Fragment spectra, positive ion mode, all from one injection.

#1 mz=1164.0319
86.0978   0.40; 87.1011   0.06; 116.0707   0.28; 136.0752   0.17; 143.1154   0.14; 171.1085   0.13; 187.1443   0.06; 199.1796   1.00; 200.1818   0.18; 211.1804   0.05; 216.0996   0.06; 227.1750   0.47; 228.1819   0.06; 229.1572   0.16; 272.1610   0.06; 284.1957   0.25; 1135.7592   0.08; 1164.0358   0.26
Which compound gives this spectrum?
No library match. No confident formula. Low-mass fragments fit 136.0752 C8H10NO+, 116.0707 C5H10NO2+. Commonly read as 136.0752 (tyrosine immonium), though other structures fit. RT 5.4 min.

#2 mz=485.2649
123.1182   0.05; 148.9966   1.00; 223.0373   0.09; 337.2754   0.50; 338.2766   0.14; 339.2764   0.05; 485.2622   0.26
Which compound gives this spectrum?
Tentatively CCCCCC=CCC=CCCCCCCCC(=O)OCC(O)COP(=O)(O)OCC or a related isomer (C23H43O7P, [M+Na]+). Likely class: Glycerophospholipids. RT 7.4 min.
Ranked candidates for C23H43O7P [M+Na]+: CCCCCC=CCC=CCCCCCCCC(=O)OCC(O)COP(=O)(O)OCC 35%; CCCCCC=CCC=CCCCCCCCC(=O)OCC(O)COP(=O)(OC)OC (in silico) 7%; something else 58%
Fragment ions: 148.9966 = C2H7NaO4P+; 485.2622 = C23H43NaO7P+ precursor

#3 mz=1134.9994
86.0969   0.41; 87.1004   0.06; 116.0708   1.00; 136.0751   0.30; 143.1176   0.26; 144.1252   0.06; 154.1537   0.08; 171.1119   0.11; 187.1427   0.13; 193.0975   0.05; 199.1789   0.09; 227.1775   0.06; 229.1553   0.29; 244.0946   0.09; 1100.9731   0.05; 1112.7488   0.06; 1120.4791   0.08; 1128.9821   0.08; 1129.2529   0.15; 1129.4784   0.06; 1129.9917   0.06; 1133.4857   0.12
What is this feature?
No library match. No confident formula. Low-mass fragments fit 143.1176 C7H15N2O+, 116.0708 C5H10NO2+, 86.0969 C5H12N+. Commonly read as 86.0969 (leucine or isoleucine immonium), though other structures fit. RT 5.3 min.

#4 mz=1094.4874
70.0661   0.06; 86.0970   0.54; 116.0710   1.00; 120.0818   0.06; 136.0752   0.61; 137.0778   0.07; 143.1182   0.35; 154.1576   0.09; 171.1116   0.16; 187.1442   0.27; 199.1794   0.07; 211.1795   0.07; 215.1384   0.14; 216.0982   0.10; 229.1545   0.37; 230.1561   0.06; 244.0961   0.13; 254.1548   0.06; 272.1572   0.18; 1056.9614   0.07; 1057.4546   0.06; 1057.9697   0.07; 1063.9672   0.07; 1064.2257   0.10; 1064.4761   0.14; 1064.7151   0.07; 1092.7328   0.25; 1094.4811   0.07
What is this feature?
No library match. No confident formula. Precursor loses CH2O to 1064.4761. Low-mass fragments fit 143.1182 C7H15N2O+, 136.0752 C8H10NO+, 116.0710 C5H10NO2+. Commonly read as 136.0752 (tyrosine immonium), though other structures fit. RT 5.9 min.

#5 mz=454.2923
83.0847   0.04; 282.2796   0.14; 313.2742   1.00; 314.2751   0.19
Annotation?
Ion C21H45NO7P+, likely [M+H]+ of C21H44NO7P; structure open. Likely class: Glycerophospholipids. RT 6.9 min.
Fragment ions: 83.0847 = C6H11+; 282.2796 = C18H36NO+; 313.2742 = C19H37O3+

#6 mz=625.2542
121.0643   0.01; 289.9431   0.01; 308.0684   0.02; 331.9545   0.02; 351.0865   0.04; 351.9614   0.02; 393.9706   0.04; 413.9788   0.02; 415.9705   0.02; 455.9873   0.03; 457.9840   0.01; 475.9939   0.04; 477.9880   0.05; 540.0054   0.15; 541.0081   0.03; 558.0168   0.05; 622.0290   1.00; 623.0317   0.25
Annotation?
Best ion formula, uncertain: C36H37N2O8+. Some main peaks are unassigned, so the spectrum may be mixed. RT 5.4 min.

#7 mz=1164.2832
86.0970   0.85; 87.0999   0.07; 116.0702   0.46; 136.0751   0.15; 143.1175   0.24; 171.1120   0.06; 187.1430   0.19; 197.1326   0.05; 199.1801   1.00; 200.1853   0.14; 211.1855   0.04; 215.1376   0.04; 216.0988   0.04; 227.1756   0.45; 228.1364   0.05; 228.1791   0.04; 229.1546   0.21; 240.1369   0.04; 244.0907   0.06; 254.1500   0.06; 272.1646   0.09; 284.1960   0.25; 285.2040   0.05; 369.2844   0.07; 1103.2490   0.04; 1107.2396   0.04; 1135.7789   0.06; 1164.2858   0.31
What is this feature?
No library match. No confident formula. Low-mass fragments fit 143.1175 C7H15N2O+, 116.0702 C5H10NO2+. RT 5.4 min.

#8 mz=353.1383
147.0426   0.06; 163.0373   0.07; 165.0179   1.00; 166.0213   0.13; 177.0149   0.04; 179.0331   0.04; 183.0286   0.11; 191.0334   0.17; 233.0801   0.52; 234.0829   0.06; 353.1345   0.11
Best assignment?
Ion C21H21O5+, likely [M+H]+ of C21H20O5; structure open. RT 7.0 min.
Fragment ions: 165.0179 = C8H5O4+; 183.0286 = C8H7O5+; 191.0334 = C10H7O4+; 233.0801 = C13H13O4+; 353.1345 = C21H21O5+ precursor

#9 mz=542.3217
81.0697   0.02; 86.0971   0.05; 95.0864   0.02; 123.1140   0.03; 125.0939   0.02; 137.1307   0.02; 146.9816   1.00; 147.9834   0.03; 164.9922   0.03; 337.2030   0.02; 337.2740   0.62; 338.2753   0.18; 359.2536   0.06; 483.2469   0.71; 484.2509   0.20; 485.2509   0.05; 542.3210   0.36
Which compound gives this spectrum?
Ion C26H50NNaO7P+, likely [M+Na]+ of C26H50NO7P; structure open. Likely class: Glycerophospholipids. RT 6.7 min.
Fragment ions: 86.0971 = C5H12N+; 146.9816 = C2H5NaO4P+; 337.2740 = C21H37O3+; 359.2536 = C21H36NaO3+; 483.2469 = C23H41NaO7P+; 542.3210 = C26H50NNaO7P+ precursor

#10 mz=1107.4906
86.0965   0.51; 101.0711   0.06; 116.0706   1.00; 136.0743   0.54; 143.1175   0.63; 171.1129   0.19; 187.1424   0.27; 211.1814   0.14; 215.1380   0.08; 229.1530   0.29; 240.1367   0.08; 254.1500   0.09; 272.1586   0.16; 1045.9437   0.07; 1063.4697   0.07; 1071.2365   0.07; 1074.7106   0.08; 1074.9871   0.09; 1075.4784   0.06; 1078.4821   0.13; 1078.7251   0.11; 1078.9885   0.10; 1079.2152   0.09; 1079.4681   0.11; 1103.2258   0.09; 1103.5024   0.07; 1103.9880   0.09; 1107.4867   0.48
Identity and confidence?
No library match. No confident formula. Low-mass fragments fit 143.1175 C7H15N2O+, 116.0706 C5H10NO2+, 101.0711 C4H9N2O+, 86.0965 C5H12N+. Commonly read as 86.0965 (leucine or isoleucine immonium), though other structures fit. RT 5.3 min.

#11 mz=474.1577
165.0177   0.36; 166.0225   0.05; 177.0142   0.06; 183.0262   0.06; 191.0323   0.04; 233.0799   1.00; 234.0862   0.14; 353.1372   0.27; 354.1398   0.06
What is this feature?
Best ion formula, uncertain: C24H28NO7S+. RT 4.9 min.
Fragment ions: 165.0177 = C8H5O4+; 183.0262 = C12H7S+; 233.0799 = C13H13O4+; 353.1372 = C21H21O5+

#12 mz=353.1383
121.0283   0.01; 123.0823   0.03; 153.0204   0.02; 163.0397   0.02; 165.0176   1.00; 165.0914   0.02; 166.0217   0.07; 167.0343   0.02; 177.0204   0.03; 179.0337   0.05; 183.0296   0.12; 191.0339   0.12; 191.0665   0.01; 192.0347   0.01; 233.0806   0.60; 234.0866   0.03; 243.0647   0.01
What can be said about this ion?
Ion C21H21O5+, likely [M+H]+ of C21H20O5; structure open. RT 6.4 min.
Fragment ions: 165.0176 = C8H5O4+; 179.0337 = C9H7O4+; 191.0339 = C10H7O4+; 233.0806 = C13H13O4+

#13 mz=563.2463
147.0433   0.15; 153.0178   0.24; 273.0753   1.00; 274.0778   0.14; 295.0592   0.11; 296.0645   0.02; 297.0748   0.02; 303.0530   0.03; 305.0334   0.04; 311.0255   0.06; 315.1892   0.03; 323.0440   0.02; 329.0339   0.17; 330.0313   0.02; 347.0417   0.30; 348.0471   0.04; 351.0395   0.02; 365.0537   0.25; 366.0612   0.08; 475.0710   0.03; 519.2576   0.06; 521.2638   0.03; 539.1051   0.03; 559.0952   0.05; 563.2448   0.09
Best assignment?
Ion C27H40NaO11+, likely [M+Na]+ of C27H40O11; structure open. Another ion of the same compound would help confirm this. RT 4.8 min.
Fragment ions: 147.0433 = C9H7O2+; 153.0178 = C7H5O4+; 273.0753 = C15H13O5+; 295.0592 = C17H11O5+; 563.2448 = C27H40NaO11+ precursor

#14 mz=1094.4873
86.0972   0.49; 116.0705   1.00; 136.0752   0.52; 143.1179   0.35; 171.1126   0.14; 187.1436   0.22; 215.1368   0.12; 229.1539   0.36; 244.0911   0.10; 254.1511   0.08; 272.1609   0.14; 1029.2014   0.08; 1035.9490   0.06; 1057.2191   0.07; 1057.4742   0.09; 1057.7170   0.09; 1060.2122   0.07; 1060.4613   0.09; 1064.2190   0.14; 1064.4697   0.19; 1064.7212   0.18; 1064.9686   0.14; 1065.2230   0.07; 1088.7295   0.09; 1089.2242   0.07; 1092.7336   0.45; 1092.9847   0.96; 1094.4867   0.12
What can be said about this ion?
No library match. No confident formula. Low-mass fragments fit 171.1126 C8H15N2O2+, 143.1179 C7H15N2O+, 136.0752 C8H10NO+, 116.0705 C5H10NO2+. Commonly read as 136.0752 (tyrosine immonium), though other structures fit. RT 5.3 min.

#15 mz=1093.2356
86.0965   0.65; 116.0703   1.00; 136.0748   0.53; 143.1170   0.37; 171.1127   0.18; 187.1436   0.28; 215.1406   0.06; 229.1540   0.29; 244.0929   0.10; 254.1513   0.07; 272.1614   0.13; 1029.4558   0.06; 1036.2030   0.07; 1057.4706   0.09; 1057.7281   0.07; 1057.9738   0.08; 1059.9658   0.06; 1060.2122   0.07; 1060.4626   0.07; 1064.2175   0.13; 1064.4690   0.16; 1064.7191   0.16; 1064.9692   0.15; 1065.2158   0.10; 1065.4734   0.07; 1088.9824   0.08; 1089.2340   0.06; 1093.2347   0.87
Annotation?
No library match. No confident formula. Low-mass fragments fit 171.1127 C8H15N2O2+, 116.0703 C5H10NO2+, 86.0965 C5H12N+. Commonly read as 86.0965 (leucine or isoleucine immonium), though other structures fit. RT 5.3 min.

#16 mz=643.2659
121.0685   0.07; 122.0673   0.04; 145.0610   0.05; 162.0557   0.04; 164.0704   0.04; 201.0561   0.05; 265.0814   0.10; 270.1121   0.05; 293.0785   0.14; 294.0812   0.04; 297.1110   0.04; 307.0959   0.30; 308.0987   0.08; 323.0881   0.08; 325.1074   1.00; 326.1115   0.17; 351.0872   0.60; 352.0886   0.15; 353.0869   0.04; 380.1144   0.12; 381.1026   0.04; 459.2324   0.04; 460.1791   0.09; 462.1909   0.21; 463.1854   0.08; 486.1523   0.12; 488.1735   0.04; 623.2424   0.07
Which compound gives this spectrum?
Best ion formula, uncertain: C36H39N2O9+. RT 4.9 min.
Ranked candidates for C36H38N2O9 [M+H]+: COc1cc(C=CC(=O)NCCc2ccc(O)cc2)cc(OC(C(=O)NCCc2ccc(O)cc2)C(O)c2ccc(O)c(OC)c2)c1 8%; Cannabisin E, COc1cc(C(O)C(Oc2ccc(C=CC(=O)NCCc3ccc(O)cc3)cc2OC)C(=O)NCCc2ccc(O)cc2)ccc1O 6%; something else 86%
Fragment ions: 145.0610 = C5H9N2O3+; 265.0814 = C12H13N2O5+; 270.1121 = C16H16NO3+; 307.0959 = C19H15O4+; 325.1074 = C19H17O5+; 351.0872 = C23H13NO3+•; 380.1144 = C24H16N2O3+•; 462.1909 = C27H28NO6+; 463.1854 = C26H27N2O6+; 486.1523 = C28H24NO7+

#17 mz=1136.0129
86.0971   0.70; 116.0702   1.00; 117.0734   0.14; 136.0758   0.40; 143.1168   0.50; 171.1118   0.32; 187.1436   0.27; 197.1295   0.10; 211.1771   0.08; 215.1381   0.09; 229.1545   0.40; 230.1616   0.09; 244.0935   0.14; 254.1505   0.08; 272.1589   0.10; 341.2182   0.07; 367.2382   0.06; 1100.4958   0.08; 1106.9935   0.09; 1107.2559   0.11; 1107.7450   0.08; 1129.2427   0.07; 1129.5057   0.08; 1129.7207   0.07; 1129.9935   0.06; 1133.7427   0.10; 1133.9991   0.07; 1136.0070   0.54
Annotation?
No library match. No confident formula. Low-mass fragments fit 136.0758 C8H10NO+, 116.0702 C5H10NO2+. Commonly read as 136.0758 (tyrosine immonium), though other structures fit. RT 5.3 min.

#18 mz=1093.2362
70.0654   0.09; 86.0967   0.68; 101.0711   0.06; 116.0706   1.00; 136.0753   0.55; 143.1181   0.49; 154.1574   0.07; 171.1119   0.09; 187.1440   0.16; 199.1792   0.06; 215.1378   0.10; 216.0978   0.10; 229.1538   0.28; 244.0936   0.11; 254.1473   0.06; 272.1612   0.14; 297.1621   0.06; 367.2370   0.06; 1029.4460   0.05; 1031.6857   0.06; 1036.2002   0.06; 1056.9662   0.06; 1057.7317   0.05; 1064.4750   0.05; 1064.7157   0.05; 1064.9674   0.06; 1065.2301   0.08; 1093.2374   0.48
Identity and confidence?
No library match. No confident formula. Low-mass fragments fit 143.1181 C7H15N2O+, 136.0753 C8H10NO+, 116.0706 C5H10NO2+, 101.0711 C4H9N2O+, 86.0967 C5H12N+, 70.0654 C4H8N+. Commonly read as 136.0753 (tyrosine immonium), 86.0967 (leucine or isoleucine immonium), though other structures fit. RT 5.9 min.

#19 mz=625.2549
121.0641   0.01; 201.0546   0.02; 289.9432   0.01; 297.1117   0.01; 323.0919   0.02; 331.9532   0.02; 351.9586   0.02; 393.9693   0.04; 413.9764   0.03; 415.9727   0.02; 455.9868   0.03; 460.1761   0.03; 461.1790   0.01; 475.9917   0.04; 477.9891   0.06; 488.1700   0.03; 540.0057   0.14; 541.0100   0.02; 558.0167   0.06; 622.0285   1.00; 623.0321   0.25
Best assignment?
Best ion formula, uncertain: C36H37N2O8+. Some main peaks are unassigned, so the spectrum may be mixed. RT 4.7 min.

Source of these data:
Source given for the study: food metagenome
Instrument: maXis
Material: tomato
Extract: ethanol
Method: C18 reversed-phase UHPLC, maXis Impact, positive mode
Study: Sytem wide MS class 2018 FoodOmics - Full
